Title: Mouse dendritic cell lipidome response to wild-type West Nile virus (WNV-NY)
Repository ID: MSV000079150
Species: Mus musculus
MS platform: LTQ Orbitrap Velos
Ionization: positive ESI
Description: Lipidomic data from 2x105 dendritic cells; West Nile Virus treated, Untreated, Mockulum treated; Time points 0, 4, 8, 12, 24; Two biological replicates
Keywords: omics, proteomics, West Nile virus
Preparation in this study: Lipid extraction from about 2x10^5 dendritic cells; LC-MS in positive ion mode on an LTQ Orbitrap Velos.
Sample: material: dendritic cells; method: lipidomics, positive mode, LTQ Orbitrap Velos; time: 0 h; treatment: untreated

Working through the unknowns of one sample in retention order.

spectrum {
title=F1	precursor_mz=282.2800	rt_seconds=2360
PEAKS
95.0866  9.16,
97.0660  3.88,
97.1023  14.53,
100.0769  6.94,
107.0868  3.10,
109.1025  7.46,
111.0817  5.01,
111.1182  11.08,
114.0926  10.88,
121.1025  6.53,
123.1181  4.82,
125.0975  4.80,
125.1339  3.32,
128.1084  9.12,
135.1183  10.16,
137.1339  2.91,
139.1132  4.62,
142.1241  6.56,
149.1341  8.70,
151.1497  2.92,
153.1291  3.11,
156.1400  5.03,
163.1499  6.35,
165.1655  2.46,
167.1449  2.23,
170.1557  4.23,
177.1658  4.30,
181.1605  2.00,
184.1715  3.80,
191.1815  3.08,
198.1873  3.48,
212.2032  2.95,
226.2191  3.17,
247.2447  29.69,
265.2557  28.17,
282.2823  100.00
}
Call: A weak lead: FA 18:1 amide, C18H35NO, [M+H]+. Confidence 0.53.
Peak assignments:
  282.2823 C18H36NO+ (precursor)
  265.2557 C18H33O+ (NH3 lost)
  247.2447 C18H31+ (H2O + NH3 lost)
  226.2191 C14H28NO+ (C4H8 lost)
  212.2032 C13H26NO+ (C5H10 lost)
  198.1873 C12H24NO+ (C6H12 lost)
  184.1715 C11H22NO+ (C7H14 lost)
  181.1605 C12H21O+
  170.1557 C10H20NO+
  167.1449 C11H19O+
  165.1655 C12H21+
  156.1400 C9H18NO+
  153.1291 C10H17O+
  151.1497 C11H19+
  149.1341 C11H17+
  142.1241 C8H16NO+
  139.1132 C9H15O+
  137.1339 C10H17+
  135.1183 C10H15+
  128.1084 C7H14NO+
  125.1339 C9H17+
  125.0975 C8H13O+
  123.1181 C9H15+
  121.1025 C9H13+
  114.0926 C6H12NO+
  111.1182 C8H15+
  111.0817 C7H11O+
  109.1025 C8H13+
  107.0868 C8H11+
  100.0769 C5H10NO+
  97.1023 C7H13+
  97.0660 C6H9O+
  95.0866 C7H11+

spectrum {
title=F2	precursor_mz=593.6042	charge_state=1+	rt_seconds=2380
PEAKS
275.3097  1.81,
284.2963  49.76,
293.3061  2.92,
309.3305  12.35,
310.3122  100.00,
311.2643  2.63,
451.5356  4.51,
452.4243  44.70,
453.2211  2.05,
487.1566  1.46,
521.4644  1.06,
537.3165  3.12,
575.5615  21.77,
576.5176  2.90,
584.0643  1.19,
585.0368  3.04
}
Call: [M+H]+ of C38H76N2O2; a weak lead is CCCCCCCCCCCCCCCCCC(=O)NCCNC(=O)CCCCCCCCCCCCCCCCC or something close to it. Confidence 0.56.
Structure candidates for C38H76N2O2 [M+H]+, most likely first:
  CCCCCCCCCCCCCCCCCC(=O)NCCNC(=O)CCCCCCCCCCCCCCCCC 56%
  other 44%
Peak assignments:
  310.3122 C20H40NO+
  309.3305 C20H41N2+
  284.2963 C18H38NO+

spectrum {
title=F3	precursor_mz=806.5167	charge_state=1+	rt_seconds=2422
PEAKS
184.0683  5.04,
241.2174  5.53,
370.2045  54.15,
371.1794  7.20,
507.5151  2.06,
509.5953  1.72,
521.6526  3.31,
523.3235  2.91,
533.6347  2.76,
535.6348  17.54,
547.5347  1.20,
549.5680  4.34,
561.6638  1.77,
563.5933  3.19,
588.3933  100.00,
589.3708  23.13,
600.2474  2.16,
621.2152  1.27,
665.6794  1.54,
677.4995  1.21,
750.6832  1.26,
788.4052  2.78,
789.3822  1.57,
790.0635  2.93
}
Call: C48H69N3NaO6+; most likely C48H69N3O6 as [M+Na]+. No structure assigned. Likely class: Benzene and substituted derivatives. This scan alone may not settle the call. Confidence 0.75.
Structure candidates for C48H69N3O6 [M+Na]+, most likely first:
  Irganox 3114, CC(C)(C)c1cc(Cn2c(=O)n(Cc3cc(C(C)(C)C)c(O)c(C(C)(C)C)c3)c(=O)n(Cc3cc(C(C)(C)C)c(O)c(C(C)(C)C)c3)c2=O)cc(C(C)(C)C)c1O 30%
  other 70%
Peak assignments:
  241.2174 C15H29O2+

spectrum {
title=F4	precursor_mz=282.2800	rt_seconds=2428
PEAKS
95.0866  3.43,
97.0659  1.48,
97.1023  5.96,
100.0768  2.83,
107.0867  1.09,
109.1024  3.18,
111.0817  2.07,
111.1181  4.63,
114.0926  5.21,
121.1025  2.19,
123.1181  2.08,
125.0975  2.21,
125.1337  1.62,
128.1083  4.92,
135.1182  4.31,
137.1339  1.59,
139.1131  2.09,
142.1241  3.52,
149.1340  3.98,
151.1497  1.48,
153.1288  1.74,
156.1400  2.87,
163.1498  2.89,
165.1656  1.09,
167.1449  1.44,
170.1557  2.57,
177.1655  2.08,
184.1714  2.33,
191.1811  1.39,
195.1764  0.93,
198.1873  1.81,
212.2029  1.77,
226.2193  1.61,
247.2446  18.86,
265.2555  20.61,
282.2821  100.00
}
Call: A weak lead: FA 18:1 amide, C18H35NO, [M+H]+. Confidence 0.53.
Peak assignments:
  282.2821 C18H36NO+ (precursor)
  265.2555 C18H33O+ (NH3 lost)
  247.2446 C18H31+ (H2O + NH3 lost)
  226.2193 C14H28NO+ (C4H8 lost)
  212.2029 C13H26NO+ (C5H10 lost)
  198.1873 C12H24NO+ (C6H12 lost)
  195.1764 C13H23O+ (C5H13N lost)
  184.1714 C11H22NO+ (C7H14 lost)
  170.1557 C10H20NO+
  167.1449 C11H19O+
  165.1656 C12H21+
  156.1400 C9H18NO+
  153.1288 C10H17O+
  151.1497 C11H19+
  149.1340 C11H17+
  142.1241 C8H16NO+
  139.1131 C9H15O+
  137.1339 C10H17+
  135.1182 C10H15+
  128.1083 C7H14NO+
  125.1337 C9H17+
  125.0975 C8H13O+
  123.1181 C9H15+
  121.1025 C9H13+
  114.0926 C6H12NO+
  111.1181 C8H15+
  111.0817 C7H11O+
  109.1024 C8H13+
  107.0867 C8H11+
  100.0768 C5H10NO+
  97.1023 C7H13+
  97.0659 C6H9O+
  95.0866 C7H11+

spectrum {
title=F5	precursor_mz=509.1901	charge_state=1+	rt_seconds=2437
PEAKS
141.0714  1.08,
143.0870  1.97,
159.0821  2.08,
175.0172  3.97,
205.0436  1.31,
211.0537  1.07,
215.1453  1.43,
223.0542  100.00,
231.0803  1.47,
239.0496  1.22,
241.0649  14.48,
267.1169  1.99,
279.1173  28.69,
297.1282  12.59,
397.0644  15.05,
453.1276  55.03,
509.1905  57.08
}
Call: Reads as metal adduct ion. Confidence 0.66.

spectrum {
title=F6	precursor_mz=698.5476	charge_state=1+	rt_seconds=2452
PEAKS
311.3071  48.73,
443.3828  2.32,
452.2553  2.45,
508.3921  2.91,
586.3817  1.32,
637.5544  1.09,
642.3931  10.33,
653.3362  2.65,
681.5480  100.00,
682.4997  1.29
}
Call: Reads as inorganic or metal-containing ion. This scan alone may not settle the call. Confidence 0.78.

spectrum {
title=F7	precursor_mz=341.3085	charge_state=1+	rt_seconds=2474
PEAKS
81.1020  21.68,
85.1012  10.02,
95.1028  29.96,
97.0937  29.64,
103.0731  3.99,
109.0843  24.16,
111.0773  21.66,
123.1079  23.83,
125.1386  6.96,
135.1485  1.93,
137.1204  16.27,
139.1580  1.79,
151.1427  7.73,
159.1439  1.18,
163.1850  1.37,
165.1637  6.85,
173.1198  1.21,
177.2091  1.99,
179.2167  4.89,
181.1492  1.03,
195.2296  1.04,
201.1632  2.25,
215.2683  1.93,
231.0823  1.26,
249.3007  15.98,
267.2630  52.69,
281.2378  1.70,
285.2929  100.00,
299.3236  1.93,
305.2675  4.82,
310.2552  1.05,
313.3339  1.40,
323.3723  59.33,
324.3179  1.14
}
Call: Tentative composition C21H41O3+. This scan alone may not settle the call. Some main peaks are unassigned, so the spectrum may be mixed.

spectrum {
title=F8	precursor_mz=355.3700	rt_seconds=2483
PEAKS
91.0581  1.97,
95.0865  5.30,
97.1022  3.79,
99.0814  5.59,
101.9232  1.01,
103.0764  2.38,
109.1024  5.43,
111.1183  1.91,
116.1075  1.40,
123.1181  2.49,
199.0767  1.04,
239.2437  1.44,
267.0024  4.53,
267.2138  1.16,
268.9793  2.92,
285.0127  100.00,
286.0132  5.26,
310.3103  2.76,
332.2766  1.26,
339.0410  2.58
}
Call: Reads as siloxane background ion. Confidence 0.95.

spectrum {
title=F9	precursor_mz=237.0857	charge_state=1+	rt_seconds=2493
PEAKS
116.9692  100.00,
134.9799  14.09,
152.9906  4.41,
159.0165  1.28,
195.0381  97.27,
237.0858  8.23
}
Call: Probably not a sample metabolite as such: calcium adduct ion, CaC8H21O3S+. Confidence 0.93.

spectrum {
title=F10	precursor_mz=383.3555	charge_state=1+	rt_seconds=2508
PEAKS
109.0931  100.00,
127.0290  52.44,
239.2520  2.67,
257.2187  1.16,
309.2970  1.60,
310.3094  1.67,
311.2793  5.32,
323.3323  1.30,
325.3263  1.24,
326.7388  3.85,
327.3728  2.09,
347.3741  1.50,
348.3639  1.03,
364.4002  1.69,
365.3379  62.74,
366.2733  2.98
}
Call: Tentative composition C24H47O3+. This scan alone may not settle the call. Some main peaks are unassigned, so the spectrum may be mixed.

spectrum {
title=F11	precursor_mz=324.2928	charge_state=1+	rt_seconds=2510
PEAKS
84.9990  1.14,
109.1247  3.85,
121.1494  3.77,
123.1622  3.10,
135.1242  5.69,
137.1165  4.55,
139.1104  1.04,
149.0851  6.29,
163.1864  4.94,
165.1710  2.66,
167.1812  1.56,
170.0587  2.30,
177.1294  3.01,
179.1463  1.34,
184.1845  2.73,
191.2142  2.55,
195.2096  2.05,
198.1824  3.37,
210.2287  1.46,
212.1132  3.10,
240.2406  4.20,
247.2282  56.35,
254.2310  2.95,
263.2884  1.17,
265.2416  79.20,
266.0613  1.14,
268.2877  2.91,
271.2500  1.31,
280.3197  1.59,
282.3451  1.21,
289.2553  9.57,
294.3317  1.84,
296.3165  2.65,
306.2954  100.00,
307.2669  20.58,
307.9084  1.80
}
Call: Ion formula C20H38NO2+; adduct and structure open. This scan alone may not settle the call.

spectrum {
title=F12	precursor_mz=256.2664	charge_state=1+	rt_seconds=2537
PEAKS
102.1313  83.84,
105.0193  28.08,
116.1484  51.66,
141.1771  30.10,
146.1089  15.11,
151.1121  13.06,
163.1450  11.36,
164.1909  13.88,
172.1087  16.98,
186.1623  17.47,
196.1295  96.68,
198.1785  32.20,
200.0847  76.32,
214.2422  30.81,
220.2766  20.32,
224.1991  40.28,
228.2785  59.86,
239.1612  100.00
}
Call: Tentative composition C16H34NO+. This scan alone may not settle the call. Some main peaks are unassigned, so the spectrum may be mixed.

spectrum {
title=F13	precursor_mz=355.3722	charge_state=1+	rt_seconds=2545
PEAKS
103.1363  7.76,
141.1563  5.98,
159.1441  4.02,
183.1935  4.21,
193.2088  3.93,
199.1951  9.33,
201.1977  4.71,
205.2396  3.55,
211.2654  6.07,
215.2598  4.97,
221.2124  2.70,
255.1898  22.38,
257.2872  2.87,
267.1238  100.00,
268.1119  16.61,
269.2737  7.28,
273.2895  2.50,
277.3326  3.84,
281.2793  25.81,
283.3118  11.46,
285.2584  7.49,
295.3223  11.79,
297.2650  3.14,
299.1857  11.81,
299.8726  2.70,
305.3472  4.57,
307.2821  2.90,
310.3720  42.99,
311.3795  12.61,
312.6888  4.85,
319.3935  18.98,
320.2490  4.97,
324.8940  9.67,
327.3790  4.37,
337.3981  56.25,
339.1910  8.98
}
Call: Reads as siloxane background ion. This scan alone may not settle the call. Confidence 0.93.

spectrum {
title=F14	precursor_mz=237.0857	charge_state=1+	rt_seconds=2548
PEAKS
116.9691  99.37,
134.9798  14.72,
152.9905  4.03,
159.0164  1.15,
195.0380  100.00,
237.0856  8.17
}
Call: Probably not a sample metabolite as such: calcium adduct ion, CaC8H21O3S+. Confidence 0.93.

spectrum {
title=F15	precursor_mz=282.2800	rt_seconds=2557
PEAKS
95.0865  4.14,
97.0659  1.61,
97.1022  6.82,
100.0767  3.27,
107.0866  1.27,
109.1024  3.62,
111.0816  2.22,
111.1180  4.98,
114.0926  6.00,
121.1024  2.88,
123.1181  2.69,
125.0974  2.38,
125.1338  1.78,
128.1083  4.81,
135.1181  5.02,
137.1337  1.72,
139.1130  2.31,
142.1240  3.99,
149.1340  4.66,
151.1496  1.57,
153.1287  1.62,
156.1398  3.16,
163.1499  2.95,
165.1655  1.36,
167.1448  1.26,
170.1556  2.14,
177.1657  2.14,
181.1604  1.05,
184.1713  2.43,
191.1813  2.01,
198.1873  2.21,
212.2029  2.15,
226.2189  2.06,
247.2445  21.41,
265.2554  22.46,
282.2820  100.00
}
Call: A weak lead: FA 18:1 amide, C18H35NO, [M+H]+. Confidence 0.53.
Peak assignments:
  282.2820 C18H36NO+ (precursor)
  265.2554 C18H33O+ (NH3 lost)
  247.2445 C18H31+ (H2O + NH3 lost)
  226.2189 C14H28NO+ (C4H8 lost)
  212.2029 C13H26NO+ (C5H10 lost)
  198.1873 C12H24NO+ (C6H12 lost)
  184.1713 C11H22NO+ (C7H14 lost)
  181.1604 C12H21O+
  170.1556 C10H20NO+
  167.1448 C11H19O+
  165.1655 C12H21+
  156.1398 C9H18NO+
  153.1287 C10H17O+
  151.1496 C11H19+
  149.1340 C11H17+
  142.1240 C8H16NO+
  139.1130 C9H15O+
  137.1337 C10H17+
  135.1181 C10H15+
  128.1083 C7H14NO+
  125.1338 C9H17+
  125.0974 C8H13O+
  123.1181 C9H15+
  121.1024 C9H13+
  114.0926 C6H12NO+
  111.1180 C8H15+
  111.0816 C7H11O+
  109.1024 C8H13+
  107.0866 C8H11+
  100.0767 C5H10NO+
  97.1022 C7H13+
  97.0659 C6H9O+
  95.0865 C7H11+

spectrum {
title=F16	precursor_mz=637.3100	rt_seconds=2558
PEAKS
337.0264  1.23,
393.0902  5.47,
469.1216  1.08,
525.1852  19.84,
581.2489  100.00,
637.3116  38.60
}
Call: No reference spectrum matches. Candidate ion formulas, none certain: C29H49O15+, score 0.39. Losses from the precursor: C4H8 to 581.2489.
